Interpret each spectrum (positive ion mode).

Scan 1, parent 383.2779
Tall (>50%) | 57.0700 [C4H9+ (*C(C)(C)C)]	89.0594	121.0644 [C8H9O+]	165.0904 [C10H13O2+]
Medium (15-50%) | 133.0856
Short (<15%) | 87.0435	93.0695 [C7H9+]	113.1321	119.0486	122.0678	135.0798	147.0800 [C10H11O+]	163.1109	166.0933	177.1121	183.1007	209.1162 [C12H17O3+ (loss of C10H22O2)]	227.1271	232.7436	233.1888 [C16H25O+ (*CCOc1ccc(C(C)(C)CC(C)(C)C)cc1)]	271.1532 [C14H23O5+ (*c1ccc(OCCOCCOCCOCCO)cc1)]	277.2159 [C18H29O2+ (*CCOCCOc1ccc(C(C)(C)CC(C)(C)C)cc1)]
[M+H]+ of C22H38O5, probably Triton X-45(n=4), CC(C)(C)CC(C)(C)c1ccc(OCCOCCOCCOCCO)cc1. Class: Benzene and substituted derivatives. Retention time: 10.7 min.
Candidates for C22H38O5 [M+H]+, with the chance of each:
  Triton X-45(n=4), CC(C)(C)CC(C)(C)c1ccc(OCCOCCOCCOCCO)cc1 77%
  something else 23%

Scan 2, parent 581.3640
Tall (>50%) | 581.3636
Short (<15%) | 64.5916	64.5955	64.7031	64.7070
Composition C30H54NaO9+; not identified further. Another ion of the same compound would help confirm this. Retention time: 10.8 min.

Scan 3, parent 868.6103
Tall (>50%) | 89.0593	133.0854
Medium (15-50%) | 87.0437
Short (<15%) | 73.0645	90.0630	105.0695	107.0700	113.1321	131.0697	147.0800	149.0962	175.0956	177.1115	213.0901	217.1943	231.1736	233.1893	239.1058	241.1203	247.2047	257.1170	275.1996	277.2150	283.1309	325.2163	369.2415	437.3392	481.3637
Fragments with one fitting formula: 133.0854 C6H13O3+, 131.0697 C6H11O3+, 89.0593 C4H9O2+, 87.0437 C4H7O2+. Retention time: 10.8 min.

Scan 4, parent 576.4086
Tall (>50%) | 89.0594 [C4H9O2+ (*CCOCCO)]	133.0854 [C6H13O3+ (*CCOCCOCCO)]
Medium (15-50%) | 57.0700 [C4H9+ (*C(C)(C)C)]	90.0627	121.0643 [C8H9O+]	134.0888	165.0905 [C10H13O2+]	233.1892 [C16H25O+ (*CCOc1ccc(C(C)(C)CC(C)(C)C)cc1)]	234.1926	277.2153 [C18H29O2+ (*CCOCCOc1ccc(C(C)(C)CC(C)(C)C)cc1)]	278.2188
Short (<15%) | 58.0734	71.9621	87.0438 [C4H7O2+]	107.0699	122.0677	131.0698	147.0799 [C10H11O+]	148.0833	149.0956	166.0939	177.1117 [C8H17O4+ (*CCOCCOCCOCCO)]	178.1151	209.1167 [C12H17O3+]	210.1204	235.1955	279.2219	465.2495
[M+NH4]+ of C30H54O9, probably Anapoe-X-114, CC(C)(C)CC(C)(C)c1ccc(OCCOCCOCCOCCOCCOCCOCCOCCO)cc1. Class: Benzene and substituted derivatives. Retention time: 10.8 min.
Candidates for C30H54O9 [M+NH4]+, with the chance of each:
  Anapoe-X-114, CC(C)(C)CC(C)(C)c1ccc(OCCOCCOCCOCCOCCOCCOCCOCCO)cc1 71%
  something else 29%

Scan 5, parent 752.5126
Tall (>50%) | 89.0594 [C4H9O2+ (*CCOCCO)]	133.0855 [C6H13O3+ (*CCOCCOCCO)]
Medium (15-50%) | 57.0700 [C4H9+ (*C(C)(C)C)]	87.0438 [C4H7O2+]	233.1892 [C16H25O+ (*CCOc1ccc(C(C)(C)CC(C)(C)C)cc1)]	277.2152 [C18H29O2+ (*CCOCCOc1ccc(C(C)(C)CC(C)(C)C)cc1)]
Short (<15%) | 58.0734	73.0646	90.0627	107.0700	117.0906	121.0644 [C8H9O+]	131.0699 [C6H11O3+]	134.0889	135.0802	147.0800 [C10H11O+]	149.0957 [C10H13O+]	163.1112	165.0905 [C10H13O2+]	167.1054	175.0959	177.1117 [C8H17O4+ (*CCOCCOCCOCCO)]	191.1064	193.1224	209.1167	234.1926	259.2049	278.2186
[M+NH4]+ of C38H70O13, probably CC(C)(C)CC(C)(C)c1ccc(OCCOCCOCCOCCOCCOCCOCCOCCOCCOCCOCCOCCO)cc1. Class: Benzene and substituted derivatives. Retention time: 10.8 min.
Candidates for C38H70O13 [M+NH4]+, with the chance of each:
  CC(C)(C)CC(C)(C)c1ccc(OCCOCCOCCOCCOCCOCCOCCOCCOCCOCCOCCOCCO)cc1 75%
  CCCCCCCCc1ccc(OCCOCCOCCOCCOCCOCCOCCOCCOCCOCCOCCOCCO)cc1 4%
  something else 21%

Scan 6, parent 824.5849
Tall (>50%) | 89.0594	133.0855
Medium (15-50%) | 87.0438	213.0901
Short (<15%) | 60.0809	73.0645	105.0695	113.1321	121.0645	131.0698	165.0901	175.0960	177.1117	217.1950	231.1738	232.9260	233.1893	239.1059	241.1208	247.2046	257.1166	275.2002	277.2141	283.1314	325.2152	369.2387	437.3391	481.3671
Fragments with one fitting formula: 133.0855 C6H13O3+, 89.0594 C4H9O2+, 87.0438 C4H7O2+, 60.0809 C3H10N+. Retention time: 10.8 min.

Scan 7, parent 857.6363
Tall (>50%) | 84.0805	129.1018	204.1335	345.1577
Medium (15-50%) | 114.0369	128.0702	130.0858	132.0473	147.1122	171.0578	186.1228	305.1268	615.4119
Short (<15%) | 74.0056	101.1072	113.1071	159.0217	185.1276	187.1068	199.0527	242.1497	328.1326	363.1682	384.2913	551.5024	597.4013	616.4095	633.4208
Fragments with one fitting formula: 147.1122 C6H15N2O2+, 130.0858 C6H12NO2+, 129.1018 C6H13N2O+, 128.0702 C6H10NO2+, 113.1071 C6H13N2+, 101.1072 C5H13N2+, 84.0805 C5H10N+. Retention time: 10.8 min.

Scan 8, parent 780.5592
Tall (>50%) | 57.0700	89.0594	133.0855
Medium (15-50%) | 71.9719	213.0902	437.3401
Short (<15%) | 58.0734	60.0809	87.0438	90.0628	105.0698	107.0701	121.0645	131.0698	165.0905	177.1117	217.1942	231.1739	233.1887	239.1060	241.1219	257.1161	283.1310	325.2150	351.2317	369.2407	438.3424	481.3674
Fragments with one fitting formula: 133.0855 C6H13O3+, 89.0594 C4H9O2+, 87.0438 C4H7O2+, 57.0700 C4H9+. Retention time: 10.8 min.

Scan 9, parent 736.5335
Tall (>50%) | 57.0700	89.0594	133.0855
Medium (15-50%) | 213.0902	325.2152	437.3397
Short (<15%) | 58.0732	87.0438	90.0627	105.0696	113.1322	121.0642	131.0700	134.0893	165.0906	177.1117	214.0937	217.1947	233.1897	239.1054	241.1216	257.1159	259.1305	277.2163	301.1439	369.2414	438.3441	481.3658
Fragments with one fitting formula: 133.0855 C6H13O3+, 89.0594 C4H9O2+, 87.0438 C4H7O2+, 57.0700 C4H9+. Retention time: 10.8 min.

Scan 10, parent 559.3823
Tall (>50%) | 89.0594 [C4H9O2+ (*CCOCCO)]
Medium (15-50%) | 57.0700 [C4H9+ (*C(C)(C)C)]	121.0644 [C8H9O+]	133.0855 [C6H13O3+ (*CCOCCOCCO)]	165.0903 [C10H13O2+]	233.1892 [C16H25O+ (*CCOc1ccc(C(C)(C)CC(C)(C)C)cc1)]	277.2154 [C18H29O2+ (*CCOCCOc1ccc(C(C)(C)CC(C)(C)C)cc1)]
Short (<15%) | 71.0854	73.0646	87.0438 [C4H7O2+]	90.0629	93.0695	107.0700	119.0487	122.0677	131.0699	135.0801	147.0798 [C10H11O+]	149.0955 [C10H13O+]	163.1110	177.1116 [C8H17O4+ (*CCOCCOCCOCCO)]	177.1271	191.1060	193.1217	209.1171	234.1927	275.2367	278.2190
[M+H]+ of C30H54O9, probably Anapoe-X-114, CC(C)(C)CC(C)(C)c1ccc(OCCOCCOCCOCCOCCOCCOCCOCCO)cc1. Class: Benzene and substituted derivatives. Retention time: 10.9 min.
Candidates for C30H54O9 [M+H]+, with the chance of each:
  Anapoe-X-114, CC(C)(C)CC(C)(C)c1ccc(OCCOCCOCCOCCOCCOCCOCCOCCO)cc1 70%
  something else 30%

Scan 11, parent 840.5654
Tall (>50%) | 89.0594 [C4H9O2+]	133.0855 [C6H13O3+]
Medium (15-50%) | 87.0438 [C4H7O2+]	233.1893 [C16H25O+]	277.2153 [C18H29O2+]
Short (<15%) | 60.0808	73.0647	107.0701	117.0907	121.0645 [C8H9O+]	131.0700 [C6H11O3+]	135.0800	147.0800 [C10H11O+]	149.0956 [C10H13O+]	163.1115	165.0906 [C10H13O2+]	175.0967	177.1119 [C8H17O4+]	177.1267	191.1061	193.1217	234.1936	259.2046	275.2377	278.2187	313.2039	341.2359	369.2307
Likely formula C42H78O15 ([M+NH4]+, ion C42H82NO15+). Retention time: 10.9 min.
Candidates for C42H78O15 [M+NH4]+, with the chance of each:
  Triton X-100.14, CC(C)(C)CC(C)(C)c1ccc(OCCOCCOCCOCCOCCOCCOCCOCCOCCOCCOCCOCCOCCOCCO)cc1 30%
  CCCCCCCCc1ccc(OCCOCCOCCOCCOCCOCCOCCOCCOCCOCCOCCOCCOCCOCCO)cc1 15%
  something else 55%

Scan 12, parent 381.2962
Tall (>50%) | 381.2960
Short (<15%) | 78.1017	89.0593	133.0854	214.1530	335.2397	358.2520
Fragments with one fitting formula: 133.0854 C6H13O3+, 89.0593 C4H9O2+. Retention time: 10.9 min.

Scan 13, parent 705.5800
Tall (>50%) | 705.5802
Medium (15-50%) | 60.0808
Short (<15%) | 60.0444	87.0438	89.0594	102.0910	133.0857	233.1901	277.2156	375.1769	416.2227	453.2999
Fragments with one fitting formula: 133.0857 C6H13O3+, 102.0910 C5H12NO+, 89.0594 C4H9O2+, 60.0808 C3H10N+, 60.0444 C2H6NO+. Retention time: 10.9 min.

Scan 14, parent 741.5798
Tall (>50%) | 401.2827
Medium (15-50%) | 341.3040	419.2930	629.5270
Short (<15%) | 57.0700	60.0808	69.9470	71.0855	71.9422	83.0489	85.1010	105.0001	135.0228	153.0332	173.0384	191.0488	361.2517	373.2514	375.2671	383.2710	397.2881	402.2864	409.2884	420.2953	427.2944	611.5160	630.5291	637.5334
Tentative formulas, best first: C50H77O4+ (84% of fragment height). Top candidate: [M+H]+ of C50H76O4. Under C50H77O4+: peaks explained: 637.5334 C46H69O+, 629.5270 C44H69O2+, 611.5160 C44H67O+, 419.2930 C29H39O2+, 409.2884 C31H37+, 401.2827 C29H37O+, 383.2710 C29H35+, 375.2671 C27H35O+, 373.2514 C27H33O+, 361.2517 C26H33O+, 341.3040 C21H41O3+, 71.0855 C5H11+, 57.0700 C4H9+. Retention time: 11.0 min.

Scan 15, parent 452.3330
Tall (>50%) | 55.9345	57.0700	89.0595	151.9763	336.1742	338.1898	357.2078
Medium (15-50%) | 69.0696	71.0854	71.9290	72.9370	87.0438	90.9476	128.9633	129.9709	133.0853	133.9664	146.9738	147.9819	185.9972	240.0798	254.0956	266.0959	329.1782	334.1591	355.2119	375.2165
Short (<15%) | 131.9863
Fragments with one fitting formula: 133.0853 C6H13O3+, 89.0595 C4H9O2+, 87.0438 C4H7O2+, 71.0854 C5H11+, 69.0696 C5H9+, 57.0700 C4H9+. Retention time: 11.0 min.

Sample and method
Sample origin: Staphylococcus aureus
MS platform: Q Exactive Plus
Material: purified lipoprotein Lpl1 tryptic digest
Strain: SA113
Extract: trypsin digest in MeOH/H2O 1:1
Data set: Staphylococcus aureus lipopeptides
